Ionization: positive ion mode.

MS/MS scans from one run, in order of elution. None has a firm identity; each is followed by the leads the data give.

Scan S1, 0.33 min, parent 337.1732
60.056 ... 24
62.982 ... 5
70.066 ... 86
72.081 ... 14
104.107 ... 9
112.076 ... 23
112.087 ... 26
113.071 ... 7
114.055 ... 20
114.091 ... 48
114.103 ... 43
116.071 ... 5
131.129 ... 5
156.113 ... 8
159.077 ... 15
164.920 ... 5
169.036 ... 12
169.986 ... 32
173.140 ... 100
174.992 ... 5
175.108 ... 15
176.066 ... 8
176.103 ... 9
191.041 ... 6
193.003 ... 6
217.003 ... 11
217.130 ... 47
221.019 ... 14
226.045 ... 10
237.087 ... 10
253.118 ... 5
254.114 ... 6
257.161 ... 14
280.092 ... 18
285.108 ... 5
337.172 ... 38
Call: Best ion formula, uncertain: C12H25N4O7+.
Peak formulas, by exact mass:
  70.066 = C4H8N+
  72.081 = C4H10N+
  104.107 = C5H14NO+
  112.076 = C6H10NO+
  112.087 = C5H10N3+
  113.071 = C5H9N2O+
  114.055 = C5H8NO2+
  114.091 = C6H12NO+
  114.103 = C5H12N3+
  116.071 = C5H10NO2+
  131.129 = C5H15N4+
  156.113 = C7H14N3O+ loss of C5H11NO6
  159.077 = C6H11N2O3+ loss of C6H14N2O4
  169.036 = C5H5N4O3+ loss of C7H20O4
  173.140 = C7H17N4O+ loss of C5H8O6
  175.108 = C7H15N2O3+ loss of C5H10N2O4
  176.066 = C5H10N3O4+ loss of C7H15NO3
  176.103 = C6H14N3O3+ loss of C6H11NO4
  191.041 = C4H7N4O5+ loss of C8H18O2
  217.130 = C8H17N4O3+ loss of C4H8O4
  237.087 = C11H13N2O4+ loss of CH12N2O3
  254.114 = C11H16N3O4+ loss of CH9NO3
  257.161 = C11H21N4O3+ loss of CH4O4
  337.172 = C12H25N4O7+ precursor

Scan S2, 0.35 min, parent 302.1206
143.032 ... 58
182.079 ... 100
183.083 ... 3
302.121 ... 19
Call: [M+Na]+ of C11H21NO7, probably CC(C)C(NC(C=O)C(O)C(O)C(O)CO)C(=O)O. A better scan would help confirm this.
Ranked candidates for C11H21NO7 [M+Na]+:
  0.75 CC(C)C(NC(C=O)C(O)C(O)C(O)CO)C(=O)O
  0.25 none of these
Peak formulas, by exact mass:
  143.032 = C4H8NaO4+ loss of C7H13NO3
  182.079 = C7H13NNaO3+ loss of C4H8O4
  302.121 = C11H21NNaO7+ precursor

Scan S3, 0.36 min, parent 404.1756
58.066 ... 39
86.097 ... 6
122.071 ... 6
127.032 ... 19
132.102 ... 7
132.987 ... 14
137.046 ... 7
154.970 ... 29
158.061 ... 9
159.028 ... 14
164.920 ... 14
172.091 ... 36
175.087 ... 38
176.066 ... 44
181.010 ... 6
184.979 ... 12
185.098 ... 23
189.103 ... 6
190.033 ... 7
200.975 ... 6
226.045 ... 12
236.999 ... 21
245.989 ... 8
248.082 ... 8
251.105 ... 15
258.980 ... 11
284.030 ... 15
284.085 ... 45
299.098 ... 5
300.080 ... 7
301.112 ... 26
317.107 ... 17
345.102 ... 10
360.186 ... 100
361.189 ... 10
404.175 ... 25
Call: Losses from the precursor: CO2 to 360.186. Low-mass fragments fit 132.102 C6H14NO2+, 122.071 C6H8N3+, 86.097 C5H12N+, 58.066 C3H8N+.

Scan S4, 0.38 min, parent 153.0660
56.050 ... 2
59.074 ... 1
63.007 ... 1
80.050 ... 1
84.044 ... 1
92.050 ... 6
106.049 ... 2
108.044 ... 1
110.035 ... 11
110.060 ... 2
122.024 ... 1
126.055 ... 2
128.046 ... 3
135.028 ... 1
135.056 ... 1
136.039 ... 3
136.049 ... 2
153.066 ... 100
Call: The ion is C7H9N2O2+.

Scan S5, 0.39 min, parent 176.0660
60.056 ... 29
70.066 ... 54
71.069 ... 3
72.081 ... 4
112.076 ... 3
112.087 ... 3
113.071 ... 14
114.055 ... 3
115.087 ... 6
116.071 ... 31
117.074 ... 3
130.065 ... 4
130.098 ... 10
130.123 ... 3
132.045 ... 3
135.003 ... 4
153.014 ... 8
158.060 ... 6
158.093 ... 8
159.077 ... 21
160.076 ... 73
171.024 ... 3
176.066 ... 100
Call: Low-mass fragments fit 113.071 C5H9N2O+.

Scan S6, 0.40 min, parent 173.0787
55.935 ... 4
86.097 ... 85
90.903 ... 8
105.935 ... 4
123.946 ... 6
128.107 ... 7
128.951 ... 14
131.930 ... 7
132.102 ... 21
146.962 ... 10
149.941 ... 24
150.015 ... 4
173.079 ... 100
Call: Reads as inorganic or metal-containing ion. A better scan would help confirm this.

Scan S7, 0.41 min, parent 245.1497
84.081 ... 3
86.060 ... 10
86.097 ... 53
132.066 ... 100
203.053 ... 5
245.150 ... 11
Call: [M+H]+ of C11H20N2O4; probably CC(C)CC(N)C(=O)N1CC(O)CC1C(=O)O or a near isomer. Class: Carboxylic acids and derivatives.
Ranked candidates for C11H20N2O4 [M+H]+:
  0.70 CC(C)CC(N)C(=O)N1CC(O)CC1C(=O)O
  0.13 isoleucyl-hydroxyproline, CCC(C)C(N)C(=O)N1CC(O)CC1C(=O)O
  0.17 none of these
Peak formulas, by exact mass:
  86.060 = C4H8NO+ loss of C7H13NO3
  86.097 = C5H12N+ loss of C6H9NO4
  132.066 = C5H10NO3+ loss of C6H11NO
  245.150 = C11H21N2O4+ precursor

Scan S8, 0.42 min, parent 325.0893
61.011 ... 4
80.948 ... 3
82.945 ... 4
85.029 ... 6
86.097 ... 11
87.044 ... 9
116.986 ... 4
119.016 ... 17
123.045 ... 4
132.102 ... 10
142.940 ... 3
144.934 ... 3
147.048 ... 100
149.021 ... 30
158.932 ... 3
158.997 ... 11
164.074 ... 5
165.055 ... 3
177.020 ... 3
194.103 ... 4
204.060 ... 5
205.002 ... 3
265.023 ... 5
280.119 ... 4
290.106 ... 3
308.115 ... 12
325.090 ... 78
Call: Low-mass fragments fit 87.044 C4H7O2+, 86.097 C5H12N+, 85.029 C4H5O2+.

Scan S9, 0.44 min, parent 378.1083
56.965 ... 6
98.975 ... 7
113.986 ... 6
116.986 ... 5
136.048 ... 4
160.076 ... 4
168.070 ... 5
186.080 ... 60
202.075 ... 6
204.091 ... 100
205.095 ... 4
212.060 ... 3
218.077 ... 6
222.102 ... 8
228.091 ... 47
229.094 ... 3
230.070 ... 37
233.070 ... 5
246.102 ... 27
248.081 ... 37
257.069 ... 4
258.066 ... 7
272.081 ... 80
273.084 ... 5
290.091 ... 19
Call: Formula candidates: C11H26NO9P2+ (92% of fragment height). Assuming C11H26NO9P2+: main product ions: 290.091 C8H22NO6P2+, 272.081 C8H20NO5P2+, 258.066 C7H18NO5P2+, 248.081 C6H20NO5P2+, 246.102 C7H22NO4P2+, 233.070 C6H19O5P2+, 230.070 C6H18NO4P2+, 228.091 C7H20NO3P2+, 204.091 C5H20NO3P2+, 160.076 C10H10NO+, 116.986 H7O3P2+.

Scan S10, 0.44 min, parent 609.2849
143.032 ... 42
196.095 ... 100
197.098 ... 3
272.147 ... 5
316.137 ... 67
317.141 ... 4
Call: Best ion formula, uncertain: C24H46N2NaO14+. Class: Carboxylic acids and derivatives.
Peak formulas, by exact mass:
  143.032 = C4H8NaO4+
  196.095 = C8H15NNaO3+
  272.147 = C11H23NNaO5+
  316.137 = C12H23NNaO7+

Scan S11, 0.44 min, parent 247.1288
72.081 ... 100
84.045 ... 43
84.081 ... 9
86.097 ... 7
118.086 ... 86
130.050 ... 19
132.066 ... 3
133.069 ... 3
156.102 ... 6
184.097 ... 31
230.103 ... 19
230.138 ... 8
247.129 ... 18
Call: [M+H]+ of C10H18N2O5, probably gamma-glutamylvaline, CC(C)C(NC(=O)CCC(N)C(=O)O)C(=O)O. Class: Carboxylic acids and derivatives.
Ranked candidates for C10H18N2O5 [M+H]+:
  0.70 gamma-glutamylvaline, CC(C)C(NC(=O)CCC(N)C(=O)O)C(=O)O
  0.04 2-amino-5-[[(1S)-1-carboxybutyl]amino]-5-oxopentanoic acid, CCCC(NC(=O)CCC(N)C(=O)O)C(=O)O
  0.26 none of these
Peak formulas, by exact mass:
  72.081 = C4H10N+ valine immonium
  84.045 = C4H6NO+ loss of C6H13NO4
  84.081 = C5H10N+ loss of C5H9NO5
  86.097 = C5H12N+ loss of C5H7NO5
  118.086 = C5H12NO2+ loss of C5H7NO3
  130.050 = C5H8NO3+ loss of C5H11NO2
  156.102 = C8H14NO2+ loss of C2H5NO3
  184.097 = C9H14NO3+ loss of CH5NO2
  230.103 = C10H16NO5+ loss of NH3
  247.129 = C10H19N2O5+ precursor

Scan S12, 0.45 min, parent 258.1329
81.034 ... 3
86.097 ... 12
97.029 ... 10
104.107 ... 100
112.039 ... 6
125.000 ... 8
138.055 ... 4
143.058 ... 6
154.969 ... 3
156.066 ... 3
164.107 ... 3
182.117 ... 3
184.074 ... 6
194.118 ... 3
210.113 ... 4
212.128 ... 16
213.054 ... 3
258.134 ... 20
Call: Formula candidates: C12H20NO5+ (82% of fragment height). If right, neutral C12H19NO5, [M+H]+. Assuming C12H20NO5+: assigned ions: 212.128 C11H18NO3+, 112.039 C5H6NO2+, 104.107 C5H14NO+, 97.029 C5H5O2+, 86.097 C5H12N+. Losses from the precursor: CH2O2 to 212.128.

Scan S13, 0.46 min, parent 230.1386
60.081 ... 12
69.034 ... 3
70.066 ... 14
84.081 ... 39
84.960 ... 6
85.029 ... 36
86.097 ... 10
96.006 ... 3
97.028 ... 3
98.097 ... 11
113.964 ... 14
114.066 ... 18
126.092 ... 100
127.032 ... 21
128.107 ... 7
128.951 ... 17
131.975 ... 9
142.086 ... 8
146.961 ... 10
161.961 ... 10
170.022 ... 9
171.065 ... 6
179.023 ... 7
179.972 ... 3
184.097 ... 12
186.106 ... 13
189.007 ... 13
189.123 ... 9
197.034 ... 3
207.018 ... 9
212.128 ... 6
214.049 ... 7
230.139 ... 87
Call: Best ion formula, uncertain: C11H20NO4+.
Peak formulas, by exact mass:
  60.081 = C3H10N+ loss of C8H10O4
  70.066 = C4H8N+ loss of C7H12O4
  84.081 = C5H10N+ loss of C6H10O4
  85.029 = C4H5O2+ loss of C7H15NO2
  86.097 = C5H12N+ loss of C6H8O4
  98.097 = C6H12N+ loss of C5H8O4
  126.092 = C7H12NO+ loss of C4H8O3
  128.107 = C7H14NO+ loss of C4H6O3
  142.086 = C7H12NO2+ loss of C4H8O2
  171.065 = C8H11O4+ loss of C3H9N
  184.097 = C9H14NO3+ loss of C2H6O
  212.128 = C11H18NO3+ loss of H2O
  230.139 = C11H20NO4+ precursor

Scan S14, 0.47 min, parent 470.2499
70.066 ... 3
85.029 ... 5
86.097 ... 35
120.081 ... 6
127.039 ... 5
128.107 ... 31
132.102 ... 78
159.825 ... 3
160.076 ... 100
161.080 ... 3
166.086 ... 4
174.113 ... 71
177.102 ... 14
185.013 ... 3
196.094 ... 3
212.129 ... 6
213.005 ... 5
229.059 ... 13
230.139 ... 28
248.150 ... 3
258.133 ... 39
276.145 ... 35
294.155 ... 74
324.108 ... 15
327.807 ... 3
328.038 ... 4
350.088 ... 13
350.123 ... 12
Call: Formula candidates: C22H36N3O8+ (93% of fragment height). Low-mass fragments fit 132.102 C6H14NO2+, 128.107 C7H14NO+, 120.081 C8H10N+, 86.097 C5H12N+, 85.029 C4H5O2+. Often a marker: 86.097 (leucine or isoleucine immonium); isomers are possible.

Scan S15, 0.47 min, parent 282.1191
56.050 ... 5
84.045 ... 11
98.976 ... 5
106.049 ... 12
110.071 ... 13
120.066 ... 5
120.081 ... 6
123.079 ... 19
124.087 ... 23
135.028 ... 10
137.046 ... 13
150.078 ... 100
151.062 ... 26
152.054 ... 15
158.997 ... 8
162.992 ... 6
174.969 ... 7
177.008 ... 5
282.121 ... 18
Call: Best ion formula, uncertain: C11H16N5O4+.
Peak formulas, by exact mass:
  56.050 = C3H6N+
  84.045 = C4H6NO+ loss of C7H10N4O3
  110.071 = C5H8N3+ loss of C6H8N2O4
  120.066 = C4H10NO3+ loss of C7H6N4O
  120.081 = C8H10N+ loss of C3H6N4O4
  123.079 = C6H9N3+•
  124.087 = C6H10N3+ loss of C5H6N2O4
  137.046 = C5H5N4O+ loss of C6H11NO3
  150.078 = C6H8N5+ loss of C5H8O4
  151.062 = C6H7N4O+ loss of C5H9NO3
  282.121 = C11H16N5O4+ precursor

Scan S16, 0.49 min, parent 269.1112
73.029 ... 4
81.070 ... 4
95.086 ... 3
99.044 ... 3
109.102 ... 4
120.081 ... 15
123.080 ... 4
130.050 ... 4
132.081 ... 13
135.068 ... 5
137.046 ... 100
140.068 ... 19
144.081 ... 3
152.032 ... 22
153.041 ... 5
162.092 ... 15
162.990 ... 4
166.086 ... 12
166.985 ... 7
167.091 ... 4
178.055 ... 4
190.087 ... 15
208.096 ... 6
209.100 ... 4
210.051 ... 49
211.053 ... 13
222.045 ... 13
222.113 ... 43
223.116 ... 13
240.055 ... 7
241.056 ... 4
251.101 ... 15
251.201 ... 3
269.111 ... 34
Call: Best ion formula, uncertain: C10H18N2NaO5+. A better scan would help confirm this.
